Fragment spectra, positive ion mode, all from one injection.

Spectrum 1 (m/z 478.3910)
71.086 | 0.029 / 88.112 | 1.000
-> Ion formula probably C29H52NO4+. (p = 0.81). Observed at 495 s. CE 30.

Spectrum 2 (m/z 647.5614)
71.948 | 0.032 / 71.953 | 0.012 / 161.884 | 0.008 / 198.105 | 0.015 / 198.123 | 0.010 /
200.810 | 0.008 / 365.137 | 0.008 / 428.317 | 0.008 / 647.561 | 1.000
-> The ion is C39H76NaO5+. This ion alone may not settle the call. Observed at 493 s. CE 30.

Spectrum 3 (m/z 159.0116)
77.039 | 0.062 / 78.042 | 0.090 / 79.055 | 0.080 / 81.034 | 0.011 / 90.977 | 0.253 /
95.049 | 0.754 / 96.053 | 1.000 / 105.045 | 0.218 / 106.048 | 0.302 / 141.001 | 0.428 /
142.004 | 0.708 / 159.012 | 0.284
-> The ion is C6H7O3S+. Some main peaks are unassigned, so the spectrum may be mixed. The spectrum may be mixed. Observed at 495 s. CE 30.

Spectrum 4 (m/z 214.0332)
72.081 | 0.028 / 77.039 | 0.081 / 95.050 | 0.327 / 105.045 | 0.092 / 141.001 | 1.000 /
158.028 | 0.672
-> Not annotated. The spectrum may be mixed. Observed at 490 s. CE 30.

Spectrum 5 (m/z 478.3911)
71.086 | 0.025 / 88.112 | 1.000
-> Ion formula probably C29H52NO4+. (p = 0.81). Observed at 492 s. CE 30.

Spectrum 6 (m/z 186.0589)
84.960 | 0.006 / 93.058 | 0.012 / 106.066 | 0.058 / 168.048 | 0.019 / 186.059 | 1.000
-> Ion formula probably C8H12NO2S+. This spectrum alone may not be enough to confirm it. (p = 0.82). Observed at 494 s. CE 30.

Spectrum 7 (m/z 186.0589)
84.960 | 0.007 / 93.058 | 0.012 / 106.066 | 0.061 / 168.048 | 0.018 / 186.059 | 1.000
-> Ion formula probably C8H12NO2S+. This spectrum alone may not be enough to confirm it. (p = 0.77). Observed at 491 s. CE 30.

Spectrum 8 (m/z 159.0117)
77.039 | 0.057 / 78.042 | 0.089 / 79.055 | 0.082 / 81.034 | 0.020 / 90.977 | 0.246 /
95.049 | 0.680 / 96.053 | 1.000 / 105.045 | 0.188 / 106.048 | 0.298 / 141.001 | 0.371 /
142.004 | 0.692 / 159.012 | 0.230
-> The ion is C6H7O3S+. Some main peaks are unassigned, so the spectrum may be mixed. The spectrum may be mixed. Observed at 493 s. CE 30.

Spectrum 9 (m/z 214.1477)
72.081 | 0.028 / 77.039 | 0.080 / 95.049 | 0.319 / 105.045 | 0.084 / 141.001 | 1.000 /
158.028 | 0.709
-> Not annotated. The spectrum may be mixed. Observed at 495 s. CE 30.

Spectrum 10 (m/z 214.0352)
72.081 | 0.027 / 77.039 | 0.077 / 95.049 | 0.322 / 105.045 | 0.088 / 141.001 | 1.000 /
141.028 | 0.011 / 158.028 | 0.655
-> No annotation. The spectrum may be mixed. Observed at 493 s. CE 30.

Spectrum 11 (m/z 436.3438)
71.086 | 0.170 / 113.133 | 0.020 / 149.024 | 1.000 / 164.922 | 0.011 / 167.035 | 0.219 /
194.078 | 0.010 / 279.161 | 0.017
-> C26H46NO4+; most likely C26H42O4 as [M+NH4]+. No structure assigned. Class: Benzene and substituted derivatives. (p = 0.93). Observed at 491 s. CE 30.
Candidates for C26H42O4 [M+NH4]+, with the chance of each: Dinonyl phthalate, CCCCCCCCCOC(=O)c1ccccc1C(=O)OCCCCCCCCC 0.11; Octyl decyl phthalate, CCCCCCCCCCOC(=O)c1ccccc1C(=O)OCCCCCCCC 0.05; 1-O-heptyl 2-O-undecyl benzene-1,2-dicarboxylate, CCCCCCCCCCCOC(=O)c1ccccc1C(=O)OCCCCCCC 0.04; bis(2-ethylheptyl) benzene-1,2-dicarboxylate, CCCCCC(CC)COC(=O)c1ccccc1C(=O)OCC(CC)CCCCC 0.03; other 0.77

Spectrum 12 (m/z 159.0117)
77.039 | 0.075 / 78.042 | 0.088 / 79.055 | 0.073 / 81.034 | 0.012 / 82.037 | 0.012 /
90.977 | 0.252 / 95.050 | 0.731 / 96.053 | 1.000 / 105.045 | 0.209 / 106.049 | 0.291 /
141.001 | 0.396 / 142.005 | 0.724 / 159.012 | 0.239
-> The ion is C6H7O3S+. Some main peaks are unassigned, so the spectrum may be mixed. The spectrum may be mixed. Observed at 490 s. CE 30.

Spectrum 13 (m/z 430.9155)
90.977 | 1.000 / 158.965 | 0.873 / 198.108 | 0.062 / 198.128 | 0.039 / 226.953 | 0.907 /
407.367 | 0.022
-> Probably not a sample metabolite as such: salt cluster ion, C6H6O12Na7+. (p = 0.84). Observed at 491 s. CE 30.

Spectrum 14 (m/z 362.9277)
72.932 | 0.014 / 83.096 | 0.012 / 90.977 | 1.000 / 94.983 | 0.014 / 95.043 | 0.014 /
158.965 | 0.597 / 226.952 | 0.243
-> Likely inorganic or metal-containing ion. (p = 0.80). Observed at 493 s. CE 30.

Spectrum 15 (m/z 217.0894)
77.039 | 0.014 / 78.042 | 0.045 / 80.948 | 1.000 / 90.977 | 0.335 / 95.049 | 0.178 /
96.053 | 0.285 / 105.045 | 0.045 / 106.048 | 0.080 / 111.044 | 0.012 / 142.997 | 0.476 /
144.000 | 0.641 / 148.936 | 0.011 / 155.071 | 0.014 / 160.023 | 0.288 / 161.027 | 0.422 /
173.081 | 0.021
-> Neutral losses: C4H8 to 161.027. Low-mass fragments fit 95.049 C6H7O+. The spectrum may be mixed. Observed at 491 s. CE 30.

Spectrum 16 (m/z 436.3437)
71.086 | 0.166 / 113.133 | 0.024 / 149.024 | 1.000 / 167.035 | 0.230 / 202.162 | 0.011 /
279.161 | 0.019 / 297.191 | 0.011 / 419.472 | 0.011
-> C26H46NO4+; most likely C26H42O4 as [M+NH4]+. No structure assigned. (p = 0.93). Observed at 496 s. CE 30.
Candidates for C26H42O4 [M+NH4]+, with the chance of each: Dinonyl phthalate, CCCCCCCCCOC(=O)c1ccccc1C(=O)OCCCCCCCCC 0.11; Octyl decyl phthalate, CCCCCCCCCCOC(=O)c1ccccc1C(=O)OCCCCCCCC 0.05; 1-O-heptyl 2-O-undecyl benzene-1,2-dicarboxylate, CCCCCCCCCCCOC(=O)c1ccccc1C(=O)OCCCCCCC 0.04; bis(2-ethylheptyl) benzene-1,2-dicarboxylate, CCCCCC(CC)COC(=O)c1ccccc1C(=O)OCC(CC)CCCCC 0.03; other 0.77

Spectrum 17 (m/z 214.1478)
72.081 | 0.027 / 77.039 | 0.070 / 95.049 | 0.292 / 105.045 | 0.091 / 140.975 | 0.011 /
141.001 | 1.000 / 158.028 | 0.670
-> No annotation. The spectrum may be mixed. Observed at 492 s. CE 30.

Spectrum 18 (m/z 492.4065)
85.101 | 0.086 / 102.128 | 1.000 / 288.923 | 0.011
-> Ion formula probably C30H54NO4+. (p = 0.68). Observed at 495 s. CE 30.

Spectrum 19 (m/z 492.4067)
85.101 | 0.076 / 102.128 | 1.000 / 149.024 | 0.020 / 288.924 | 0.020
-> Ion formula probably C30H54NO4+. (p = 0.81). Observed at 492 s. CE 30.

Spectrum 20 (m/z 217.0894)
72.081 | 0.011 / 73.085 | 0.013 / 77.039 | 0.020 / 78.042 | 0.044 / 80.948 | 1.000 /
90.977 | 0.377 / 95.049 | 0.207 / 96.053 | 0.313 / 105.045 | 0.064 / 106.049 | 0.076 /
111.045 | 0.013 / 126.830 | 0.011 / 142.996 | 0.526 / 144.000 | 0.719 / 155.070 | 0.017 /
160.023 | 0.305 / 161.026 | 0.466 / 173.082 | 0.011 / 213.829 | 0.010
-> Neutral losses: C4H8 to 161.026. Low-mass fragments fit 95.049 C6H7O+. Observed at 494 s. CE 30.

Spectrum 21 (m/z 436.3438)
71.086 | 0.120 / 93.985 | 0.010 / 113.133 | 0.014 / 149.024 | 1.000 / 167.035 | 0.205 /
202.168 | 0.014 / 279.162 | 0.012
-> C26H46NO4+; most likely C26H42O4 as [M+NH4]+. No structure assigned. Class: Benzene and substituted derivatives. (p = 0.93). Observed at 494 s. CE 30.
Candidates for C26H42O4 [M+NH4]+, with the chance of each: Dinonyl phthalate, CCCCCCCCCOC(=O)c1ccccc1C(=O)OCCCCCCCCC 0.11; Octyl decyl phthalate, CCCCCCCCCCOC(=O)c1ccccc1C(=O)OCCCCCCCC 0.05; 1-O-heptyl 2-O-undecyl benzene-1,2-dicarboxylate, CCCCCCCCCCCOC(=O)c1ccccc1C(=O)OCCCCCCC 0.04; bis(2-ethylheptyl) benzene-1,2-dicarboxylate, CCCCCC(CC)COC(=O)c1ccccc1C(=O)OCC(CC)CCCCC 0.03; other 0.77

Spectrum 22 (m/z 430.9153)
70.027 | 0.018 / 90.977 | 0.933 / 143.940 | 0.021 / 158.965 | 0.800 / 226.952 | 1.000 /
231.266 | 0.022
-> Likely inorganic or metal-containing ion. (p = 0.80). Observed at 496 s. CE 30.

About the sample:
Source: Homo sapiens
Mass spectrometer: Thermo Q Exactive Plus Orbitrap
Material: jejunum lumen supernatant
Method: CSH, positive mode
Time: time point 16
Sample metadata: factor: Time point 16
Dataset: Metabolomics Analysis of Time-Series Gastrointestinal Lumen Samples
